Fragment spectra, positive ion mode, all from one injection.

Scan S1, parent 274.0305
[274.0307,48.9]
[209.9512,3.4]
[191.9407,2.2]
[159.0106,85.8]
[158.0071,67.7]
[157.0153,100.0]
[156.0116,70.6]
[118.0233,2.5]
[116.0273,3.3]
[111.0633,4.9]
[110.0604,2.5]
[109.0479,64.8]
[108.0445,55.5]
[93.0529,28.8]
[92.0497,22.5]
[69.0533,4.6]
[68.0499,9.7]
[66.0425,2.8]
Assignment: Not annotated. Observed at 264 s.

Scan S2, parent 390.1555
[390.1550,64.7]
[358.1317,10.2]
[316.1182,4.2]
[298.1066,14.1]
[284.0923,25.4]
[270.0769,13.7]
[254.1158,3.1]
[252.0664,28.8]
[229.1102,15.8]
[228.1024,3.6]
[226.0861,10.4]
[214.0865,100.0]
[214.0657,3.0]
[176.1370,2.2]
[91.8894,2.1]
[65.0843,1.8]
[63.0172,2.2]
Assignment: Ion C20H24NO7+, likely [M+H]+ of C20H23NO7; structure open. (p = 0.75). Observed at 249 s.
Assigned peaks: m/z 214.0865 C13H12NO2+ | m/z 226.0861 C14H12NO2+ | m/z 229.1102 C14H15NO2+• | m/z 270.0769 C15H12NO4+ | m/z 284.0923 C16H14NO4+ | m/z 316.1182 C17H18NO5+ (loss of C3H6O2) | m/z 390.1550 C20H24NO7+ precursor

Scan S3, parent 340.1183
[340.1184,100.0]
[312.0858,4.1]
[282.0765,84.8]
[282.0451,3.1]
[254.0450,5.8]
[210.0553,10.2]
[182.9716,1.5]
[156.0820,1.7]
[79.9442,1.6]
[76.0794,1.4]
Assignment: Ion formula probably C19H18NO5+. (p = 0.73). Observed at 268 s.
Assigned peaks: m/z 210.0553 C13H8NO2+ | m/z 254.0450 C14H8NO4+ (loss of C5H10O) | m/z 282.0765 C16H12NO4+ (loss of C3H6O) | m/z 340.1184 C19H18NO5+ precursor

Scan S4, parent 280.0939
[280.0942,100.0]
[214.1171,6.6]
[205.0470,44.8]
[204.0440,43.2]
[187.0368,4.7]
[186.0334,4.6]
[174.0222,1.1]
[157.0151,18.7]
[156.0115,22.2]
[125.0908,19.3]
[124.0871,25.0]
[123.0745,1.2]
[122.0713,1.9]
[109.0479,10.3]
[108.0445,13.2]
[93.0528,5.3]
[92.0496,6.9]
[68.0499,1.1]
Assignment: Unassigned. Observed at 242 s.

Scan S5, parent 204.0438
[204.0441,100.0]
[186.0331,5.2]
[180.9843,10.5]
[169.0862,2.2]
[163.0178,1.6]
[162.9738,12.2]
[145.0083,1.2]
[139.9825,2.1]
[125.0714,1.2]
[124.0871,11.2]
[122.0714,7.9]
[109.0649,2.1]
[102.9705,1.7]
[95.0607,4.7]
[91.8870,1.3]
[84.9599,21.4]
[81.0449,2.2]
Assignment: Ion formula probably C6H10N3O3S+. The call may need more than this one scan. Observed at 243 s.

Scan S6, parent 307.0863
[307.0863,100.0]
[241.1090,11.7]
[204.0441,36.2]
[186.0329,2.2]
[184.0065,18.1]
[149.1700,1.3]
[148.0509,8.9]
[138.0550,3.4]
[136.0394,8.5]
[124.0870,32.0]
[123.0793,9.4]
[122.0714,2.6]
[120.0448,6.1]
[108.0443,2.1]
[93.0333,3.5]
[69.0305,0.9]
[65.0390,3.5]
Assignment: [M+H]+ of C13H14N4O3S, probably Cc1cc(C)nc(NS(=O)(=O)c2ccc(NC=O)cc2)n1. (p = 0.73). Observed at 247 s.
Assigned peaks: m/z 65.0390 C5H5+ | m/z 93.0333 C6H5O+ | m/z 108.0443 C6H6NO+ | m/z 120.0448 C7H6NO+ (piece *c1ccc(NC=O)cc1) | m/z 122.0714 C6H8N3+ (piece *Nc1nc(C)cc(C)n1) | m/z 123.0793 C6H9N3+• | m/z 124.0870 C6H10N3+ (piece *Nc1nc(C)cc(C)n1) | m/z 136.0394 C7H6NO2+ | m/z 138.0550 C7H8NO2+ | m/z 148.0509 C7H6N3O+ | m/z 184.0065 C7H6NO3S+ (piece *S(=O)(=O)c1ccc(NC=O)cc1) | m/z 186.0329 C6H8N3O2S+ (piece *S(=O)(=O)Nc1nc(C)cc(C)n1) | m/z 204.0441 C6H10N3O3S+ | m/z 241.1090 C13H13N4O+ (loss of H2O2S) | m/z 307.0863 C13H15N4O3S+ precursor
Possible structures for C13H14N4O3S [M+H]+ (probability): Cc1cc(C)nc(NS(=O)(=O)c2ccc(NC=O)cc2)n1 (73%) | other (27%)

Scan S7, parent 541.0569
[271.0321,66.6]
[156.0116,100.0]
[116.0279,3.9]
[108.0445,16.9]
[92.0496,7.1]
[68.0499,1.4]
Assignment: The ion at 271.0321 would be the monomer if this is a proton-bound dimer. Observed at 265 s.

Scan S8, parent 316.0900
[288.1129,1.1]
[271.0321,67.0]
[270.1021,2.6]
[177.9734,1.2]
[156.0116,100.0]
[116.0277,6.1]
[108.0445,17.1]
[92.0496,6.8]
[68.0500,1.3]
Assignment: Precursor loses C2H7N to 271.0321. Observed at 264 s.

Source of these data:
Mass spectrometer: Q Exactive
Preparation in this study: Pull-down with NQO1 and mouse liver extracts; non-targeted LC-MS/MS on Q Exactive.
This injection: run type: pooled QC
Data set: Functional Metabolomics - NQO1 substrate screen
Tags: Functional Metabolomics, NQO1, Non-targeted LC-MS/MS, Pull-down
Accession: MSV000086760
